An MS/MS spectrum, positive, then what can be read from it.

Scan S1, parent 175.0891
above 25% of base peak: 130.0318 [C5H8NOS+ loss of C2H7N] 88.0218 [C3H6NS+ loss of C4H9NO]
below 25%: 175.0892 [C7H15N2OS+ (precursor)] 78.0148 58.0715
Annotation?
[M+H]+ of C7H14N2OS; best candidate, uncertain: N,N-dimethylmorpholine-4-carbothioamide, CN(C)C(=S)N1CCOCC1. A better scan would help confirm this. It comes off at 0.8 min. CE 35.
Ranked candidates for C7H14N2OS [M+H]+: 55% N,N-dimethylmorpholine-4-carbothioamide, CN(C)C(=S)N1CCOCC1; 45% none of these

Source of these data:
Species: Mus musculus
Acquired on: Thermo Q Exactive Orbitrap
Study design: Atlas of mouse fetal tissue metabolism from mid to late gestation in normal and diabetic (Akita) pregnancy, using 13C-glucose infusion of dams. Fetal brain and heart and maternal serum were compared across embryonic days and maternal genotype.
Genotype: wild type dam
Treatment: 13C-glucose infusion of dam for 3 hours
Time: embryonic day 15
Material: fetal brain
Health: normal pregnancy (euglycemic)
Study: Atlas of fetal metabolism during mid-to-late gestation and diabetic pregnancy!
